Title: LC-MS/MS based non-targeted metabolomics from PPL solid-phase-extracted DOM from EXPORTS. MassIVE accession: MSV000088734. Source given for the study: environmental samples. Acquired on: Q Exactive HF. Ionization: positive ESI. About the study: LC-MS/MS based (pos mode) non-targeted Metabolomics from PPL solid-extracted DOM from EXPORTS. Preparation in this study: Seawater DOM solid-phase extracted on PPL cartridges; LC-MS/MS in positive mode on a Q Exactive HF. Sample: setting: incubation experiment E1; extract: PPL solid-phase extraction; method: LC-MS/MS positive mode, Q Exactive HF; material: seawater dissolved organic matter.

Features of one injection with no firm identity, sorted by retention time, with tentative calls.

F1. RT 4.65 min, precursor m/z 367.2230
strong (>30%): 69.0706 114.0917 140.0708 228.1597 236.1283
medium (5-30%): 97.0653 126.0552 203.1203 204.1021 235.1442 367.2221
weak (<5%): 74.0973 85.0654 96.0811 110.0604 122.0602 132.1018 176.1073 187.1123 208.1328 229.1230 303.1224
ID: Best ion formula, uncertain: C19H31N2O5+. Another ion of the same compound would help confirm this.
Peaks: 69.0706 C5H9+ | 85.0654 C5H9O+ | 96.0811 C6H10N+ | 97.0653 C6H9O+ | 110.0604 C6H8NO+ | 114.0917 C6H12NO+ | 122.0602 C7H8NO+ | 126.0552 C6H8NO2+ | 132.1018 C6H14NO2+ | 140.0708 C7H10NO2+ | 176.1073 C11H14NO+ | 204.1021 C12H14NO2+ | 228.1597 C12H22NO3+ | 235.1442 C13H19N2O2+ | 236.1283 C13H18NO3+ | 367.2221 C19H31N2O5+ (precursor)

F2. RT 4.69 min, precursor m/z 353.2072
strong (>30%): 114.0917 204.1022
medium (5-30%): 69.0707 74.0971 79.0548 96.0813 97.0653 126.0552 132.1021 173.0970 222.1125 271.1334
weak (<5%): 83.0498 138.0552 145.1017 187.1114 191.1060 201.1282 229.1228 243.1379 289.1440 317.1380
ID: Candidate ion formulas, none certain: C18H29N2O5+ (score 0.49, explains 80%). Low-mass fragments fit 132.1021 C6H14NO2+, 126.0552 C6H8NO2+, 114.0917 C6H12NO+, 97.0653 C6H9O+, 96.0813 C6H10N+, 79.0548 C6H7+, 74.0971 C4H12N+, 69.0707 C5H9+.

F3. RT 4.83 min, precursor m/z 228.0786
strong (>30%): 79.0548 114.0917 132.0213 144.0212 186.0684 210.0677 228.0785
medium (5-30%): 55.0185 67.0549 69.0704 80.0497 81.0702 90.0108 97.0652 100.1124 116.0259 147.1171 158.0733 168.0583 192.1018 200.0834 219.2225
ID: Ion C11H15ClNO2+, likely [M+H]+ of C11H14ClNO2; structure open.
Peaks: 55.0185 C3H3O+ | 67.0549 C5H7+ | 69.0704 C5H9+ | 79.0548 C6H7+ | 80.0497 C5H6N+ | 81.0702 C6H9+ | 90.0108 C3H5ClN+ | 97.0652 C6H9O+ | 114.0917 C6H12NO+ | 116.0259 C5H7ClN+ | 132.0213 C5H7ClNO+ (loss of C6H8O) | 144.0212 C6H7ClNO+ (loss of C5H8O) | 147.1171 C11H15+ (loss of ClNO2) | 158.0733 C8H13ClN+ (loss of C3H2O2) | 168.0583 C9H11ClN+ (loss of C2H4O2) | 186.0684 C9H13ClNO+ (loss of C2H2O) | 192.1018 C11H14NO2+ (loss of HCl) | 228.0785 C11H15ClNO2+ (precursor)

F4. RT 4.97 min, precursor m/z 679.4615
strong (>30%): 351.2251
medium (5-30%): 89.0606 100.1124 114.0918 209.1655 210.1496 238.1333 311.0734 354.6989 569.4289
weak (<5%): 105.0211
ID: Best ion formula, uncertain: C34H64N4NaO8+. Another ion of the same compound would help confirm this.
Peaks: 100.1124 C6H14N+ | 114.0918 C6H12NO+ | 209.1655 C12H21N2O+ | 210.1496 C12H20NO2+ | 351.2251 C14H31N4O6+ | 569.4289 C30H57N4O6+

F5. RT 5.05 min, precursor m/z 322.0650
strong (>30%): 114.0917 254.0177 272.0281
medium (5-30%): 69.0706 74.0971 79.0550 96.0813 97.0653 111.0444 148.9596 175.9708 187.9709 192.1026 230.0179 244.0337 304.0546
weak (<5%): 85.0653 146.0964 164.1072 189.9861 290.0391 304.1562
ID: Candidate ion formulas, none certain: C16H14ClFNO3+ (score 0.12, explains 94%). Low-mass fragments fit 114.0917 C6H12NO+, 111.0444 C6H7O2+, 97.0653 C6H9O+, 96.0813 C6H10N+, 79.0550 C6H7+, 74.0971 C4H12N+, 69.0706 C5H9+.

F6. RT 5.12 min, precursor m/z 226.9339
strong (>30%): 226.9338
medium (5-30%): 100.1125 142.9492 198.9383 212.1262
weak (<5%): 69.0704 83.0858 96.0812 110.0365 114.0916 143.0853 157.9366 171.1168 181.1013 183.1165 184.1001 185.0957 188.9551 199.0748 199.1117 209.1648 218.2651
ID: Not annotated.

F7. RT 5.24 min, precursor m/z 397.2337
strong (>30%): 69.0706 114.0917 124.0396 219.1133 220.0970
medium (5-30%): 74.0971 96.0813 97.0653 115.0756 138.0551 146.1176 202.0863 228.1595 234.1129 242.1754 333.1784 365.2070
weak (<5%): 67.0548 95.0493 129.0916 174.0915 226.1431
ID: Ion C20H33N2O6+, likely [M+H]+ of C20H32N2O6; structure open.
Peaks: 69.0706 C5H9+ | 74.0971 C4H12N+ | 96.0813 C6H10N+ | 97.0653 C6H9O+ | 114.0917 C6H12NO+ | 115.0756 C6H11O2+ | 124.0396 C6H6NO2+ | 129.0916 C7H13O2+ | 138.0551 C7H8NO2+ | 146.1176 C7H16NO2+ | 174.0915 C11H12NO+ | 202.0863 C12H12NO2+ | 219.1133 C12H15N2O2+ | 220.0970 C12H14NO3+ | 228.1595 C12H22NO3+ | 234.1129 C13H16NO3+ | 242.1754 C13H24NO3+

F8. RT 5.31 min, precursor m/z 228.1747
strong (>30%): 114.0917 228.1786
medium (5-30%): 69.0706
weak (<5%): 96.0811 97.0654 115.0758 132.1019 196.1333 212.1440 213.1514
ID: Low-mass fragments fit 96.0811 C6H10N+, 69.0706 C5H9+.

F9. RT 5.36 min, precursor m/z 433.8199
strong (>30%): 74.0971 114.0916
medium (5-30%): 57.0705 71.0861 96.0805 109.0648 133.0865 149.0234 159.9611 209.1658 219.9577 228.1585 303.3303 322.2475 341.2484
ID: Low-mass fragments fit 149.0234 C8H5O3+, 133.0865 C6H13O3+, 114.0916 C6H12NO+, 109.0648 C7H9O+, 74.0971 C4H12N+, 71.0861 C5H11+, 57.0705 C4H9+.

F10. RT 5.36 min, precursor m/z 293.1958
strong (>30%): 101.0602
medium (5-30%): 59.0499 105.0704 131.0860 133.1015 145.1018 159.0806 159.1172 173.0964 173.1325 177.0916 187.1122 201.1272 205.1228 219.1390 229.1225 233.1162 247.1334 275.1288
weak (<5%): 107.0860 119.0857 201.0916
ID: Best ion formula, uncertain: C14H29O6+.
Peaks: 59.0499 C3H7O+ | 101.0602 C5H9O2+ | 105.0704 C8H9+ | 107.0860 C8H11+ | 119.0857 C9H11+ | 131.0860 C10H11+ | 133.1015 C10H13+ | 145.1018 C11H13+ | 159.0806 C11H11O+ | 159.1172 C12H15+ | 173.1325 C13H17+ | 177.0916 C11H13O2+ | 205.1228 C13H17O2+ (loss of CH12O4)

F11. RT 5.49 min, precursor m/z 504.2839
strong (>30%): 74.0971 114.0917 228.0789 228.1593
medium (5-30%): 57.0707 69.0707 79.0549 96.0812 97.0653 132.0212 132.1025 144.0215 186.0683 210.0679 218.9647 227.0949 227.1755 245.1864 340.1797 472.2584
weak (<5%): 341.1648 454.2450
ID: Neutral losses: CH4O to 472.2584. Low-mass fragments fit 132.1025 C6H14NO2+, 114.0917 C6H12NO+, 97.0653 C6H9O+, 96.0812 C6H10N+, 79.0549 C6H7+, 74.0971 C4H12N+.

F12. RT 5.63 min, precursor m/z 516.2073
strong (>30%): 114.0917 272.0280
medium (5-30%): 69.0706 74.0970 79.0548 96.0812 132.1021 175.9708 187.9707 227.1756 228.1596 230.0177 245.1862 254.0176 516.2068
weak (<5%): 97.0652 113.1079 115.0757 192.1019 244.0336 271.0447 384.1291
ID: Low-mass fragments fit 132.1021 C6H14NO2+, 114.0917 C6H12NO+, 96.0812 C6H10N+, 79.0548 C6H7+, 74.0970 C4H12N+, 69.0706 C5H9+.

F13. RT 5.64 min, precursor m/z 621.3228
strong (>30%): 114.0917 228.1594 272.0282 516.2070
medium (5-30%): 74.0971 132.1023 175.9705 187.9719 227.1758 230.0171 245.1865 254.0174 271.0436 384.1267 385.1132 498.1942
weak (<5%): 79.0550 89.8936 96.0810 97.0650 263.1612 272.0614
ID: Low-mass fragments fit 132.1023 C6H14NO2+, 114.0917 C6H12NO+, 74.0971 C4H12N+.

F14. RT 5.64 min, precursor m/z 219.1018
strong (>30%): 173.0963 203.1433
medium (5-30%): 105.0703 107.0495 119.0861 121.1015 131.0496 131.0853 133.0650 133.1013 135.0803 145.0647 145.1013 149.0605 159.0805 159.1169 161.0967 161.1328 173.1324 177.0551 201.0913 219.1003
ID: The ion is C13H15O3+.
Peaks: 105.0703 C8H9+ | 107.0495 C7H7O+ | 119.0861 C9H11+ | 121.1015 C9H13+ (loss of C4H2O3) | 131.0496 C9H7O+ (loss of C4H8O2) | 131.0853 C10H11+ (loss of C3H4O3) | 133.0650 C9H9O+ (loss of C4H6O2) | 133.1013 C10H13+ (loss of C3H2O3) | 135.0803 C9H11O+ (loss of C4H4O2) | 145.0647 C10H9O+ (loss of C3H6O2) | 145.1013 C11H13+ (loss of C2H2O3) | 149.0605 C9H9O2+ (loss of C4H6O) | 159.0805 C11H11O+ (loss of C2H4O2) | 161.0967 C11H13O+ (loss of C2H2O2) | 173.0963 C12H13O+ (loss of CH2O2) | 177.0551 C10H9O3+ (loss of C3H6) | 201.0913 C13H13O2+ (loss of H2O) | 219.1003 C13H15O3+ (precursor)

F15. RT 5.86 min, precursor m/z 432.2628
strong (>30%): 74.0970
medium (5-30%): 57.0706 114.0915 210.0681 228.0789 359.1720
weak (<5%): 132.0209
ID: Candidate ion formulas, none certain: C25H35N3NaO2+ (score 0.11, explains 90%). Low-mass fragments fit 114.0915 C6H12NO+, 74.0970 C4H12N+, 57.0706 C4H9+.

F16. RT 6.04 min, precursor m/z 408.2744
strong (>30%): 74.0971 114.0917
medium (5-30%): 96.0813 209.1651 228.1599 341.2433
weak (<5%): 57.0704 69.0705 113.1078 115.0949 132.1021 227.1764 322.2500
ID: Best ion formula, uncertain: C23H38NO5+.
Peaks: 74.0971 C4H12N+ | 96.0813 C6H10N+ | 114.0917 C6H12NO+ | 228.1599 C12H22NO3+

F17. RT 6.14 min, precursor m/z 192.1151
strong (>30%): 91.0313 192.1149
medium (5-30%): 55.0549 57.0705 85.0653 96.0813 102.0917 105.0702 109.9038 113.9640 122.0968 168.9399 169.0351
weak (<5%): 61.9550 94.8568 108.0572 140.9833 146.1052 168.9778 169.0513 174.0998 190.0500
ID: Best ion formula, uncertain: C9H19ClNO+. This spectrum alone may not be enough to confirm it.
Peaks: 55.0549 C4H7+ | 57.0705 C4H9+ | 85.0653 C5H9O+ | 91.0313 C4H8Cl+ | 96.0813 C6H10N+ (loss of C3H9ClO) | 102.0917 C5H12NO+ (loss of C4H7Cl) | 108.0572 C4H11ClN+ (loss of C5H8O) | 192.1149 C9H19ClNO+ (precursor)
Possible structures for C9H18ClNO [M+H]+ (probability): 0.31 N-(4-chlorobutyl)pentanamide, CCCCC(=O)NCCCCCl | 0.13 N-(4-chlorobutyl)-3-methylbutanamide, CC(C)CC(=O)NCCCCCl | 0.56 other

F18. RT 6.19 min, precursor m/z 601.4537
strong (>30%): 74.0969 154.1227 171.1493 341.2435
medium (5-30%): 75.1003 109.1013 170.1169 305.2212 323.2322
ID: Low-mass fragments fit 109.1013 C8H13+, 74.0969 C4H12N+.

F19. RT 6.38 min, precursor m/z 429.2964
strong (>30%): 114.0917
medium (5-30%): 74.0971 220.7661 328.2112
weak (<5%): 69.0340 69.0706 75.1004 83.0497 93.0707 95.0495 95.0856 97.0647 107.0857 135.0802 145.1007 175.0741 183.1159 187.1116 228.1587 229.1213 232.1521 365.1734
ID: Ion C22H41N2O6+, likely [M+H]+ of C22H40N2O6; structure open.
Peaks: 69.0706 C5H9+ | 74.0971 C4H12N+ | 114.0917 C6H12NO+ | 135.0802 C9H11O+ | 187.1116 C13H15O+

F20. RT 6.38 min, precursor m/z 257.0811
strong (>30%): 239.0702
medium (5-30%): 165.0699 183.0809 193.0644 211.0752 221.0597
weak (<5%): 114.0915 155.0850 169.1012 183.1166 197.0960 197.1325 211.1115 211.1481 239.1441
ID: Ion C15H13O4+, likely [M+H]+ of C15H12O4; structure open.
Peaks: 165.0699 C13H9+ (loss of C2H4O4) | 183.0809 C13H11O+ (loss of C2H2O3) | 211.0752 C14H11O2+ (loss of CH2O2) | 221.0597 C15H9O2+ (loss of 2 H2O) | 239.0702 C15H11O3+ (loss of H2O)

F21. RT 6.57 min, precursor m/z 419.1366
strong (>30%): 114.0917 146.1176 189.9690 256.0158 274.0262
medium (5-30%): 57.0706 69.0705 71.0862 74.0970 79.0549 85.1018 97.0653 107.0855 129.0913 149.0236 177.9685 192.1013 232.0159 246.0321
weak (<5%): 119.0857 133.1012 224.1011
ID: Low-mass fragments fit 146.1176 C7H16NO2+, 129.0913 C7H13O2+, 114.0917 C6H12NO+, 107.0855 C8H11+, 97.0653 C6H9O+, 85.1018 C6H13+, 79.0549 C6H7+, 74.0970 C4H12N+, 71.0862 C5H11+, 69.0705 C5H9+, 57.0706 C4H9+.

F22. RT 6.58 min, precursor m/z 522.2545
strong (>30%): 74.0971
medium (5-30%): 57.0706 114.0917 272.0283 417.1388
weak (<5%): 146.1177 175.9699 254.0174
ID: Low-mass fragments fit 114.0917 C6H12NO+, 74.0971 C4H12N+.
